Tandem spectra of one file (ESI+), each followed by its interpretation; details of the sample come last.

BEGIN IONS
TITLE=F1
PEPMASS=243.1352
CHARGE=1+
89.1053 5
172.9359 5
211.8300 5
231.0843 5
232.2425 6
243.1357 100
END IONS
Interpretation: Best ion formula, uncertain: C14H20NaO2+. This scan alone may not settle the call. RT = 6.1 min

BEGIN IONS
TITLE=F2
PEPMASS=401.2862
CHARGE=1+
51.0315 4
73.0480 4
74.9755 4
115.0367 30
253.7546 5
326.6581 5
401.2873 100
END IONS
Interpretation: Likely formula C20H42O6 ([M+Na]+, ion C20H42NaO6+). This scan alone may not settle the call. RT = 6.1 min.
Peak formulas, by exact mass: 401.2873: C20H42NaO6+ precursor | 115.0367: C3H8NaO3+

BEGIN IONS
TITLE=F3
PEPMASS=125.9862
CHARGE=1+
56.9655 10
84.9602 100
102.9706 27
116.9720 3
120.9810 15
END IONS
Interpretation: Probably not a sample metabolite as such: calcium adduct ion, CaC3H4NO2+. RT = 6.1 min

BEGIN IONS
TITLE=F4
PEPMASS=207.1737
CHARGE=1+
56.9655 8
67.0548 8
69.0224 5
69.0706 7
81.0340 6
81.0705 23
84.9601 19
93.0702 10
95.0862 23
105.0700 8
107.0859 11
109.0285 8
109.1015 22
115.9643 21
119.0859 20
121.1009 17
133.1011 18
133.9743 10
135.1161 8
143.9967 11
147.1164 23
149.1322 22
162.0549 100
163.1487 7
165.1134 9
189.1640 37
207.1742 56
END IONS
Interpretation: Ion formula C14H23O+; adduct and structure open. RT = 6.3 min.
Candidates for C14H22O [M+H]+, with the chance of each: delta-Methylionone, CC(=O)C(C)=CC1=C(C)CCCC1(C)C: 7% | CC(C)=CCCC1=CCCC(C)(C=O)C1: 6% | CC1=CC2(C=CC(C)O2)C(C(C)C)CC1: 4% | other: 83%
Peak formulas, by exact mass: 207.1742: C14H23O+ precursor | 189.1640: C14H21+ | 163.1487: C12H19+ | 149.1322: C11H17+ | 147.1164: C11H15+ | 135.1161: C10H15+ | 133.1011: C10H13+ | 121.1009: C9H13+ | 119.0859: C9H11+ | 109.1015: C8H13+ | 107.0859: C8H11+ | 105.0700: C8H9+ | 95.0862: C7H11+ | 93.0702: C7H9+ | 81.0705: C6H9+ | 81.0340: C5H5O+ | 69.0706: C5H9+ | 67.0548: C5H7+

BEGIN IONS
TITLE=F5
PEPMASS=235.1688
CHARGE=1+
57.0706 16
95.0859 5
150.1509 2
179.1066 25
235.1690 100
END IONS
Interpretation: [M+H]+ of C15H22O2, probably 3,5-Ditert-butyl-4-hydroxybenzaldehyde, CC(C)(C)c1cc(C=O)cc(C(C)(C)C)c1O. RT = 6.3 min.
Candidates for C15H22O2 [M+H]+, with the chance of each: 3,5-Ditert-butyl-4-hydroxybenzaldehyde, CC(C)(C)c1cc(C=O)cc(C(C)(C)C)c1O: 87% | 3,5-Di-tert-butylsalicylaldehyde, CC(C)(C)c1cc(C=O)c(O)c(C(C)(C)C)c1: 6% | other: 7%
Peak formulas, by exact mass: 235.1690: C15H23O2+ precursor | 179.1066: C11H15O2+ from *c1cc(C=O)cc(C(C)(C)C)c1O | 95.0859: C7H11+ | 57.0706: C4H9+ from *C(C)(C)C

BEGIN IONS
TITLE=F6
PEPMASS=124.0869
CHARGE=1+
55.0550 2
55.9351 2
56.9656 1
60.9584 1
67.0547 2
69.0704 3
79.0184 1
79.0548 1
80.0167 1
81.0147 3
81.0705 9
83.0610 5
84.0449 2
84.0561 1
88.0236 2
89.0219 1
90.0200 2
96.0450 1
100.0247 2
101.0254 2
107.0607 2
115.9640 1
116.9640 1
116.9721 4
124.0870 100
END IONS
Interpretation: Ion formula C6H10N3+; adduct and structure open. RT = 6.3 min

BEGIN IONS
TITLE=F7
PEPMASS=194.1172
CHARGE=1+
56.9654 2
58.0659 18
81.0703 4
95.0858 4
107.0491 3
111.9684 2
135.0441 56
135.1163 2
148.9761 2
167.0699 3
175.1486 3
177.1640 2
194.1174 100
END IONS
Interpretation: [M]+ of C11H16NO2; best candidate, uncertain: (4-carboxyphenyl)methyl-trimethylazanium, C[N+](C)(C)Cc1ccc(C(=O)O)cc1. RT = 6.3 min.
Candidates for C11H16NO2 [M]+, with the chance of each: (4-carboxyphenyl)methyl-trimethylazanium, C[N+](C)(C)Cc1ccc(C(=O)O)cc1: 56% | (3-carboxyphenyl)methyl-trimethylazanium, C[N+](C)(C)Cc1cccc(C(=O)O)c1: 6% | other: 38%
Peak formulas, by exact mass: 194.1174: C11H16NO2+ precursor | 135.1163: C10H15+ | 135.0441: C8H7O2+ | 107.0491: C7H7O+ | 95.0858: C7H11+ | 81.0703: C6H9+ | 58.0659: C3H8N+

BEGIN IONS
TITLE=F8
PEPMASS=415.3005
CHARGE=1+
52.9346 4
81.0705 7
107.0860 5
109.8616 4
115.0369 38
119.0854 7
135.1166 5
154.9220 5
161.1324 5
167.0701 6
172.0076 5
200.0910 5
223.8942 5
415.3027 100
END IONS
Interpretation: Small ions: 161.1324 C12H17+, 135.1166 C10H15+, 119.0854 C9H11+, 107.0860 C8H11+, 81.0705 C6H9+. RT = 6.4 min

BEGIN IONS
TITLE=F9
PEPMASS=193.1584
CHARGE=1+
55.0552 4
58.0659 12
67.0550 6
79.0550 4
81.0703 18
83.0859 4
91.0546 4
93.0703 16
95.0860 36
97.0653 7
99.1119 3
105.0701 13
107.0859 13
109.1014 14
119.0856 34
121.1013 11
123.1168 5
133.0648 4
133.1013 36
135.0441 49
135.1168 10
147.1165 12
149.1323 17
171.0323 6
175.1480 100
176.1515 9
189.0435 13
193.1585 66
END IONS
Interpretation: Likely formula C13H20O ([M+H]+, ion C13H21O+). RT = 6.4 min.
Peak formulas, by exact mass: 193.1585: C13H21O+ precursor | 175.1480: C13H19+ | 149.1323: C11H17+ | 147.1165: C11H15+ | 135.1168: C10H15+ | 133.1013: C10H13+ | 123.1168: C9H15+ | 121.1013: C9H13+ | 119.0856: C9H11+ | 109.1014: C8H13+ | 107.0859: C8H11+ | 105.0701: C8H9+ | 97.0653: C6H9O+ | 95.0860: C7H11+ | 93.0703: C7H9+ | 91.0546: C7H7+ | 81.0703: C6H9+ | 79.0550: C6H7+ | 67.0550: C5H7+

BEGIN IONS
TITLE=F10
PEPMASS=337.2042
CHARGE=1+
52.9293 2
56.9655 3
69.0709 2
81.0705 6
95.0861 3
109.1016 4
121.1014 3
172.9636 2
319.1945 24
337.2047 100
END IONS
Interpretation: Losses from the precursor: H2O to 319.1945. Small ions: 121.1014 C9H13+, 109.1016 C8H13+, 95.0861 C7H11+, 81.0705 C6H9+. Formula candidates: C16H33O5S+ (score 0.17, explains 67%). RT = 6.4 min

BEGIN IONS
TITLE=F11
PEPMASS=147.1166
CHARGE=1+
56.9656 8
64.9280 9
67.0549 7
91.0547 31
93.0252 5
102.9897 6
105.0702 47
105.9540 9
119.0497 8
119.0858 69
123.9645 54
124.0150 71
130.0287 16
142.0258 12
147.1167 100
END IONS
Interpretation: Best ion formula, uncertain: C11H15+. RT = 6.5 min

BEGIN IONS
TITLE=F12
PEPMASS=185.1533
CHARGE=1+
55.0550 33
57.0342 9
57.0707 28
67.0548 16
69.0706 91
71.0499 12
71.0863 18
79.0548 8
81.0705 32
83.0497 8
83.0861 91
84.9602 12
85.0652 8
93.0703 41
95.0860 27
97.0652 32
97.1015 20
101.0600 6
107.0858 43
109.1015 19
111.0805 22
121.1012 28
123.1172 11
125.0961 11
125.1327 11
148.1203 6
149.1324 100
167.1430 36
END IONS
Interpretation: Likely delta-Undecalactone, CCCCCCC1CCCC(=O)O1 or a close isomer (C11H20O2, [M+H]+). RT = 6.5 min.
Candidates, with the chance of each: delta-Undecalactone, CCCCCCC1CCCC(=O)O1 as [M+H]+: 31% | 11-hydroxyundecanoic acid, O=C(O)CCCCCCCCCCO as [M+H-H2O]+: 6% | CCCCCCC1(C)CCC(=O)O1 as [M+H]+: 4% | other: 59%
Peak formulas, by exact mass: 167.1430: C11H19O+ | 149.1324: C11H17+ | 125.1327: C9H17+ | 125.0961: C8H13O+ | 123.1172: C9H15+ | 121.1012: C9H13+ | 111.0805: C7H11O+ | 109.1015: C8H13+ | 107.0858: C8H11+ | 101.0600: C5H9O2+ | 97.1015: C7H13+ | 97.0652: C6H9O+ | 95.0860: C7H11+ | 93.0703: C7H9+ | 85.0652: C5H9O+ | 83.0861: C6H11+ | 83.0497: C5H7O+ | 81.0705: C6H9+ | 79.0548: C6H7+ | 71.0863: C5H11+ | 71.0499: C4H7O+ | 69.0706: C5H9+ | 67.0548: C5H7+ | 57.0707: C4H9+ | 57.0342: C3H5O+ | 55.0550: C4H7+

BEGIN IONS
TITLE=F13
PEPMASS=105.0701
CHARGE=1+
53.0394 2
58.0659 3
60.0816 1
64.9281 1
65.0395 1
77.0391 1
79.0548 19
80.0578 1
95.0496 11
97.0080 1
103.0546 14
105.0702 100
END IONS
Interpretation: Ion formula C8H9+; adduct and structure open. RT = 6.5 min

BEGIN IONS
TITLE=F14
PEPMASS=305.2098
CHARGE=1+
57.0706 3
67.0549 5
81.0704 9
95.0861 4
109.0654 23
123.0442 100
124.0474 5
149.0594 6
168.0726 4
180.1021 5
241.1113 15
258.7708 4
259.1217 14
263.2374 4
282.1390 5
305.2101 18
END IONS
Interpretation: Best ion formula, uncertain: C19H29O3+. RT = 6.5 min.
Peak formulas, by exact mass: 305.2101: C19H29O3+ precursor | 149.0594: C9H9O2+ | 123.0442: C7H7O2+ | 109.0654: C7H9O+ | 81.0704: C6H9+ | 67.0549: C5H7+

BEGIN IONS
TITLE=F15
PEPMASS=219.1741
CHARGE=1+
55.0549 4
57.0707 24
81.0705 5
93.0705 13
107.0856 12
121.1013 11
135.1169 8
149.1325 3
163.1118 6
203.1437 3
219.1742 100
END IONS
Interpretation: Likely formula C15H22O ([M+H]+, ion C15H23O+). RT = 6.6 min.
Candidates for C15H22O [M+H]+, with the chance of each: 3,5-Di-tert-butylbenzaldehyde, CC(C)(C)c1cc(C=O)cc(C(C)(C)C)c1: 16% | other: 84%
Peak formulas, by exact mass: 219.1742: C15H23O+ precursor | 203.1437: C14H19O+ | 163.1118: C11H15O+ | 149.1325: C11H17+ | 135.1169: C10H15+ | 121.1013: C9H13+ | 107.0856: C8H11+ | 93.0705: C7H9+ | 81.0705: C6H9+ | 57.0707: C4H9+ | 55.0549: C4H7+

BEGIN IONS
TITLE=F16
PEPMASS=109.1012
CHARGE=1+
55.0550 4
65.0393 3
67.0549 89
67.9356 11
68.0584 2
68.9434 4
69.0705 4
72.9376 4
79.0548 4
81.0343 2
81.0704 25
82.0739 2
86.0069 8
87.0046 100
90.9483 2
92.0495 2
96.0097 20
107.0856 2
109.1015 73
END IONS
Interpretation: Ion formula C8H13+; adduct and structure open. RT = 6.6 min

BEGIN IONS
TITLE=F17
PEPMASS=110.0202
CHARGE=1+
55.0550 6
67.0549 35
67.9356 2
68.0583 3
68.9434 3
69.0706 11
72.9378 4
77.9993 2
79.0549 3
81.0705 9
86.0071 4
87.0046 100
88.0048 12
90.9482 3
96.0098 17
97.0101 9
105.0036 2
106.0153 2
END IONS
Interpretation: Not annotated. RT = 6.6 min

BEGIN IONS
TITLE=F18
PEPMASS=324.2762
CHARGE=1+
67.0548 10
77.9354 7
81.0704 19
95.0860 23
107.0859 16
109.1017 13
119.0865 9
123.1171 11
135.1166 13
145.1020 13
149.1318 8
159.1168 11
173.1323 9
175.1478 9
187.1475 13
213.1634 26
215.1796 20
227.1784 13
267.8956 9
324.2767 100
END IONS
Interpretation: Best ion formula, uncertain: C24H35+. The selected precursor is its M+1 isotope peak. RT = 6.6 min

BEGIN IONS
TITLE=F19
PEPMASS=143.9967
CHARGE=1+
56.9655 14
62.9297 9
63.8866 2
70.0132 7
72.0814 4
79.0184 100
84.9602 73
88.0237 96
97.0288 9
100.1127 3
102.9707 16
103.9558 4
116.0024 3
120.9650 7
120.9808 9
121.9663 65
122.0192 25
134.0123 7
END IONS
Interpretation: Small ions: 97.0288 C5H5O2+, 79.0184 C5H3O+. RT = 6.7 min

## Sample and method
Organism: Rattus norvegicus
MS platform: Q Exactive
Method: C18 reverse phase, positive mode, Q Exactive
Time: time point 1
Strain: Sprague Dawley
Extract: methanol-water methanol-water (1:1)
Material: feces
Latitude and longitude as deposited: 42.06 N, 87.67 W
Treatment: control diet
Project: ONR Primary - Stool and Plasma
